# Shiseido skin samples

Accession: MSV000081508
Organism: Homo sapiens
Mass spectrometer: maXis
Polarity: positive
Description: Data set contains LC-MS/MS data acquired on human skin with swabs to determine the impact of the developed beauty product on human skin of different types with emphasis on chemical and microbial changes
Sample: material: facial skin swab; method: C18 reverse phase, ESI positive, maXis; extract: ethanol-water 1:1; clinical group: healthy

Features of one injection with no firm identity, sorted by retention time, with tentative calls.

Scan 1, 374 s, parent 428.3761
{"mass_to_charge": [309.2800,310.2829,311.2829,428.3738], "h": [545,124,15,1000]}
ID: [M]+ of C25H50NO4; a weak lead is CCCCCCCCC=CCCCCCCCC(=O)OCC[N+](C)(CCO)CCO or something close to it.
Ranked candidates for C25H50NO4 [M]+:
- CCCCCCCCC=CCCCCCCCC(=O)OCC[N+](C)(CCO)CCO: 59%
- something else: 41%
Peak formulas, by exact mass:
- m/z 309.2800 C20H37O2+
- m/z 428.3738 precursor

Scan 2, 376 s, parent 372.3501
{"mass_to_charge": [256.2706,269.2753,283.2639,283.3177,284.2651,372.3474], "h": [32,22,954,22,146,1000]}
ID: Ion formula probably C22H46NO3+. This scan alone may not settle the call.
Peak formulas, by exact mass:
- m/z 283.2639 C18H35O2+
- m/z 372.3474 precursor

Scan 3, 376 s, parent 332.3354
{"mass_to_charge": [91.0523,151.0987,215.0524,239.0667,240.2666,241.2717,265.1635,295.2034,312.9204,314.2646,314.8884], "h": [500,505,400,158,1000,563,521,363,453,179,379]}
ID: Composition C23H42N+; not identified further. This scan alone may not settle the call.

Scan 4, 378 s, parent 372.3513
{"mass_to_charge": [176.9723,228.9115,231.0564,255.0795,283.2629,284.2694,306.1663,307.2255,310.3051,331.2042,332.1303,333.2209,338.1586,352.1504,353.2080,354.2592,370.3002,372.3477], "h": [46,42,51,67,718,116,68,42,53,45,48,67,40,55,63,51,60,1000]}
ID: Ion formula probably C22H46NO3+. This scan alone may not settle the call.
Peak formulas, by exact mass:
- m/z 283.2629 C18H35O2+
- m/z 372.3477 precursor

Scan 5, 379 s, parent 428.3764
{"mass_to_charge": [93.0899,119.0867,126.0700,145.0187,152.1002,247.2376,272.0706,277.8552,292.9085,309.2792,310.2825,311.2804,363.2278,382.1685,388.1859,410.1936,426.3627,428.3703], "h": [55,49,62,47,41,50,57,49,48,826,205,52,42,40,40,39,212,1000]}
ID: Ion formula probably C25H50NO4+.
Peak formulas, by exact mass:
- m/z 119.0867 C9H11+
- m/z 309.2792 C20H37O2+
- m/z 428.3703 precursor

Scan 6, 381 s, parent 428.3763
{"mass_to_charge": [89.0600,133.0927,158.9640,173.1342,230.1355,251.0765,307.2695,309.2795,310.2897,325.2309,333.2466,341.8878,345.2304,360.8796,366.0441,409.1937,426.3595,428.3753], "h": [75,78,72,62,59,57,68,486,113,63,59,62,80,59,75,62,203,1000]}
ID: Ion formula probably C25H50NO4+.

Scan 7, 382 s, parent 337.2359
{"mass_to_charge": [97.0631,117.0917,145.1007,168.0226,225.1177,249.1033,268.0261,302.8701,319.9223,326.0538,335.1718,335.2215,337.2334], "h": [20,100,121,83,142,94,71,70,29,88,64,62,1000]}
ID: Ion formula probably C20H33O4+. This scan alone may not settle the call.

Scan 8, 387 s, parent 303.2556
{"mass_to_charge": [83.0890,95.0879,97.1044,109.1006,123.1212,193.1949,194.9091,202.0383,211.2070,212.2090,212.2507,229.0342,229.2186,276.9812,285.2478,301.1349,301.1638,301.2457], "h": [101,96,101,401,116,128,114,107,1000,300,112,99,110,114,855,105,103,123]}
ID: Probably MG 14:0, C17H34O4, as [M+H]+.

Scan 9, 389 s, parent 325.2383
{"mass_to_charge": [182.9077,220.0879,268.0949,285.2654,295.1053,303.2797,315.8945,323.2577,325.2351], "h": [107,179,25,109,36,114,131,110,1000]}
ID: Ion formula probably C17H34NaO4+. Another ion of the same compound would help confirm this.

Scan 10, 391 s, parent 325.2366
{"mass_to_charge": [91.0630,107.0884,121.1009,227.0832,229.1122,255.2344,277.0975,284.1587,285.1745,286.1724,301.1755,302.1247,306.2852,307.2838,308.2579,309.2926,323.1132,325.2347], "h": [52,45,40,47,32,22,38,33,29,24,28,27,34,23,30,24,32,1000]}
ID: Composition C17H34NaO4+; not identified further. Another ion of the same compound would help confirm this.

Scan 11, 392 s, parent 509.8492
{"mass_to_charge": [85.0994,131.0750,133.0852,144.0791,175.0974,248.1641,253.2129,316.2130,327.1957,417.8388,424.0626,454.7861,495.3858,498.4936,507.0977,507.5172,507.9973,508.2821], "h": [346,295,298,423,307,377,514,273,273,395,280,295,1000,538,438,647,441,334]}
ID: By mass alone: 85.0994 C6H13+. No formula scored well. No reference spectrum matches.

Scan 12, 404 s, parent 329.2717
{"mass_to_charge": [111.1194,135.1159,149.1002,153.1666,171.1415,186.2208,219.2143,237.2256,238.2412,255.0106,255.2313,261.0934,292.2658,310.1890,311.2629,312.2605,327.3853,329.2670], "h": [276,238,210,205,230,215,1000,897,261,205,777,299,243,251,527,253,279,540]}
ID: Ion formula probably C19H37O4+. Much of the strong signal is not assigned to this ion.

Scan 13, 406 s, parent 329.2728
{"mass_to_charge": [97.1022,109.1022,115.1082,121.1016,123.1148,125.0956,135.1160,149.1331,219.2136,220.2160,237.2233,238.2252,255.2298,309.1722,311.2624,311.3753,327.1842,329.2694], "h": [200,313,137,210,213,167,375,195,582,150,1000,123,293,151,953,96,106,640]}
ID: Probably MG 16:1, C19H36O4, as [M+H]+.
Peak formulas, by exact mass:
- m/z 97.1022 C7H13+
- m/z 109.1022 C8H13+
- m/z 121.1016 C9H13+
- m/z 125.0956 C8H13O+
- m/z 135.1160 C10H15+
- m/z 149.1331 C11H17+
- m/z 237.2233 C16H29O+
- m/z 255.2298 C16H31O2+
- m/z 329.2694 precursor

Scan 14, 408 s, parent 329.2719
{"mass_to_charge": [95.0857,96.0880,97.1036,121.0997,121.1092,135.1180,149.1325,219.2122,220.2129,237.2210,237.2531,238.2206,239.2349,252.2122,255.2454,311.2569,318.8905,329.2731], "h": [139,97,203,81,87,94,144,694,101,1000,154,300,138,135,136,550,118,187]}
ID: Probably MG 16:1, C19H36O4, as [M+H]+.
Peak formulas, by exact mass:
- m/z 95.0857 C7H11+
- m/z 121.0997 C9H13+
- m/z 135.1180 C10H15+
- m/z 149.1325 C11H17+
- m/z 219.2122 C16H27+
- m/z 237.2210 C16H29O+
- m/z 239.2349 C16H31O+
- m/z 311.2569 C19H35O3+

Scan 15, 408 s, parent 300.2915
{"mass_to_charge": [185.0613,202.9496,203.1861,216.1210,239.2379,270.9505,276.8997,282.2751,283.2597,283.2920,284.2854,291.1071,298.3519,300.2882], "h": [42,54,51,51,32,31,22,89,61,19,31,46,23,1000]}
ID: Ion formula probably C18H38NO2+.

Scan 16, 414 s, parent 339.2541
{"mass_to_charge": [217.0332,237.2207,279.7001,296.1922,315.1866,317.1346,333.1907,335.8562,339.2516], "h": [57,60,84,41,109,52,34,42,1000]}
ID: Composition C18H36NaO4+; not identified further. Another ion of the same compound would help confirm this.

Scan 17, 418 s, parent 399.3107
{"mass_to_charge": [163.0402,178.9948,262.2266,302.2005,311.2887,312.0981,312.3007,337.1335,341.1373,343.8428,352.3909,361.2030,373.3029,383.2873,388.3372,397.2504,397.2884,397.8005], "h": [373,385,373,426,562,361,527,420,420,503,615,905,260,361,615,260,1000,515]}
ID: Ion formula probably C21H44NaO5+. Another ion of the same compound would help confirm this.

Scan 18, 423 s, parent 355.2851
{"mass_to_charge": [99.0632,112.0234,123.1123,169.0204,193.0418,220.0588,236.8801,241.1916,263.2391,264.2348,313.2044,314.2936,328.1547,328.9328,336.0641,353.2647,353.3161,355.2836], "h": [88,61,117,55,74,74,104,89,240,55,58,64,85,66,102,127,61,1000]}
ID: Tentatively the lipid MG 18:2 (C21H38O4, [M+H]+).

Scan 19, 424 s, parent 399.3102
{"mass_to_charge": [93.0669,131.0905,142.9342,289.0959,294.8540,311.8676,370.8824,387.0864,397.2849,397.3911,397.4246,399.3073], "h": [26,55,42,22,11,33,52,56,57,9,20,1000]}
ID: Ion formula probably C21H44NaO5+. Another ion of the same compound would help confirm this.

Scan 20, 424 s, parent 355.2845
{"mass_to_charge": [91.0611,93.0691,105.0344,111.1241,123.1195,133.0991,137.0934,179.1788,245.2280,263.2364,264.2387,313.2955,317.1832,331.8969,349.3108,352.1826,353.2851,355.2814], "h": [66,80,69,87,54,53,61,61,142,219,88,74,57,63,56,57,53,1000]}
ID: Ion formula probably C21H39O4+.

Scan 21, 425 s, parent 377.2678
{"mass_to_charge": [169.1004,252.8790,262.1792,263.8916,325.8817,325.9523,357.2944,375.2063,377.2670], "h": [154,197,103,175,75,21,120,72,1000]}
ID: Ion formula probably C21H38NaO4+. Another ion of the same compound would help confirm this.

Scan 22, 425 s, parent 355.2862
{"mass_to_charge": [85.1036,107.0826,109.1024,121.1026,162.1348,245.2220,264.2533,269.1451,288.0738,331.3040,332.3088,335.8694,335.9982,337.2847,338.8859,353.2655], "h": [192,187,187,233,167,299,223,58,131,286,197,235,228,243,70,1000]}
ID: Ion formula probably C21H39O4+. This scan alone may not settle the call.

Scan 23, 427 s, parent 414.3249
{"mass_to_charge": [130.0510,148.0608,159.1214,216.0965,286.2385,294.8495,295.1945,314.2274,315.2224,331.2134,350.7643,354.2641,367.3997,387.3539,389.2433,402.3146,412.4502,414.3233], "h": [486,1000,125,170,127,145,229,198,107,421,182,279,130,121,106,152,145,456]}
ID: Ion formula probably C23H44NO5+. This scan alone may not settle the call.

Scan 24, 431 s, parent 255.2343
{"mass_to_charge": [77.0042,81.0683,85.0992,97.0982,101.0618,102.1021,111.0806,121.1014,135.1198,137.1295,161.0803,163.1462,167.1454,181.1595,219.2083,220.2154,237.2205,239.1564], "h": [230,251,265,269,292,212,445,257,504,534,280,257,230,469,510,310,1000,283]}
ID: Ion formula probably C16H31O2+.

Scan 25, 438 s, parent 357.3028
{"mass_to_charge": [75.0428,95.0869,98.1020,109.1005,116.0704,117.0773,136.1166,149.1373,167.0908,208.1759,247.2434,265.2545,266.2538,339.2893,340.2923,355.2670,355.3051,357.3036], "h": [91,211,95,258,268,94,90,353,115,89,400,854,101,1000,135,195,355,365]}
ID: Likely formula C21H40O4 ([M+H]+, ion C21H41O4+).
Peak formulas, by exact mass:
- m/z 75.0428 C3H7O2+
- m/z 95.0869 C7H11+
- m/z 109.1005 C8H13+
- m/z 247.2434 C18H31+
- m/z 265.2545 C18H33O+
- m/z 339.2893 C21H39O3+
- m/z 357.3036 precursor
